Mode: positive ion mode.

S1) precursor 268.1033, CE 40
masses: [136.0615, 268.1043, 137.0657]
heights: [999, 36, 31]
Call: Likely Adenosine, Nc1ncnc2c1ncn2C1OC(CO)C(O)C1O (C10H13N5O4, [M+H]+). It comes off at 5.7 min.
Possible structures for C10H13N5O4 [M+H]+ (probability): Adenosine, Nc1ncnc2c1ncn2C1OC(CO)C(O)C1O, p=0.75; not listed, p=0.25
Peak assignments: 136.0615 = C5H6N5+ protonated adenine; 268.1043 = precursor

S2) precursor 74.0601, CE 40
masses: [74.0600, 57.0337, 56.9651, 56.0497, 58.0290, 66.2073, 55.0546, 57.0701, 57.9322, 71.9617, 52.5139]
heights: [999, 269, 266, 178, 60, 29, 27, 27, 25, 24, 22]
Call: C3H8NO+; most likely C3H7NO as [M+H]+. No structure assigned. It comes off at 5.5 min.
Possible structures for C3H7NO [M+H]+ (probability): Aminoacetone, CC(=O)CN, p=0.43; Propanamide, CCC(N)=O, p=0.04; 3-Aminopropanal, NCCC=O, p=0.03; not listed, p=0.50
Peak assignments: 56.0497 = C3H6N+; 57.0337 = C3H5O+; 58.0290 = C2H4NO+; 74.0600 = precursor

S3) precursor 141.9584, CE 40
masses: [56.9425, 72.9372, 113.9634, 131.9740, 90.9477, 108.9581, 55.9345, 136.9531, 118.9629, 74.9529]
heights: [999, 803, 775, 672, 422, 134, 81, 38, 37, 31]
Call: Reads as inorganic or metal-containing ion. It comes off at 5.6 min.

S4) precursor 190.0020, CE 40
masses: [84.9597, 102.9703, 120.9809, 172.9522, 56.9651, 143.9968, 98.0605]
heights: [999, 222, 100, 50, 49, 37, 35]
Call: Reads as inorganic or metal-containing ion. It comes off at 5.5 min.

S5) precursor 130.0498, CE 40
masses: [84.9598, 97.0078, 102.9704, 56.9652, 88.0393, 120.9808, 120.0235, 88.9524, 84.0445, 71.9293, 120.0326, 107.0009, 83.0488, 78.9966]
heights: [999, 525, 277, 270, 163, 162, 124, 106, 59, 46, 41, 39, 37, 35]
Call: Composition C5H8NO3+; not identified further. May be an in-source fragment. Some main peaks are unassigned, so the spectrum may be mixed. The spectrum may be mixed. It comes off at 5.6 min.

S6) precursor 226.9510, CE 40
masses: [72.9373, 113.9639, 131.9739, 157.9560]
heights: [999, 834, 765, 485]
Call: Reads as inorganic or metal-containing ion. It comes off at 5.5 min.

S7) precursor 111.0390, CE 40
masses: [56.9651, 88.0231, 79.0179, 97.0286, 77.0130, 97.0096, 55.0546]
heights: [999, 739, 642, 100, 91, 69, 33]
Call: Formula: undetermined. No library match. It comes off at 5.7 min.

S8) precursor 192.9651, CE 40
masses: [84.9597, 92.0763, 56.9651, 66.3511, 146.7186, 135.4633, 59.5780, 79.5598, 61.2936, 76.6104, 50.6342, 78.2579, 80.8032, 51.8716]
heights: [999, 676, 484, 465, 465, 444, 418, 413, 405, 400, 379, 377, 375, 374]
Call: Reads as inorganic or metal-containing ion. A better scan would help confirm this. It comes off at 5.6 min.

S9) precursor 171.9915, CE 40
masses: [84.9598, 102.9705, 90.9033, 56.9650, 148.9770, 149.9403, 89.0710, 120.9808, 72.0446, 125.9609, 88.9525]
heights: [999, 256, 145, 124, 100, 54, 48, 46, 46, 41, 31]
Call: Reads as inorganic or metal-containing ion. It comes off at 5.5 min.

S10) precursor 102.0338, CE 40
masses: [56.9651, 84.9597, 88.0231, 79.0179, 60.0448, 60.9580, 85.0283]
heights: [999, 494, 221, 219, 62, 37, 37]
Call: Formula: undetermined. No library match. It comes off at 5.7 min.

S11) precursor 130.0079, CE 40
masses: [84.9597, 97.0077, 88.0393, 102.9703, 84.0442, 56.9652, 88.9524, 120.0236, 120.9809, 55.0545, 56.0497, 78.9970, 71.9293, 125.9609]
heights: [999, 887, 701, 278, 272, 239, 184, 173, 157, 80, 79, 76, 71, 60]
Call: Formula: undetermined. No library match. The spectrum may be mixed. It comes off at 5.6 min.

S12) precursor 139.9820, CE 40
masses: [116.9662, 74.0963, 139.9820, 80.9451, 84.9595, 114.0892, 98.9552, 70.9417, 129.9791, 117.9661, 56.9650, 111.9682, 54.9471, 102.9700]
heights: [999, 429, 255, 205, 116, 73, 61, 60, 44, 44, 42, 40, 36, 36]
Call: Reads as inorganic or metal-containing ion. The spectrum may be mixed. It comes off at 5.7 min.

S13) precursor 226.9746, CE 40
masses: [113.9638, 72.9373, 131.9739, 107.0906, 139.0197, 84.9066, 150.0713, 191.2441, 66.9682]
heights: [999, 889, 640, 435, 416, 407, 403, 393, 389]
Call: Reads as inorganic or metal-containing ion. It comes off at 5.7 min.

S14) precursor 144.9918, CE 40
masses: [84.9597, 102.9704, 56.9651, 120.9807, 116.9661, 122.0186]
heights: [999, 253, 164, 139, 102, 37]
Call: Reads as inorganic or metal-containing ion. The spectrum may be mixed. It comes off at 5.5 min.

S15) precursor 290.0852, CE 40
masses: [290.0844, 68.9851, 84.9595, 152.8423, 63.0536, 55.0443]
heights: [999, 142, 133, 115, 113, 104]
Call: Composition C10H13N5NaO4+; not identified further. This ion alone may not settle the call. It comes off at 5.7 min.

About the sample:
Organism or sample type: Canis lupus familiaris
Instrument: Thermo Q Exactive Orbitrap
Sample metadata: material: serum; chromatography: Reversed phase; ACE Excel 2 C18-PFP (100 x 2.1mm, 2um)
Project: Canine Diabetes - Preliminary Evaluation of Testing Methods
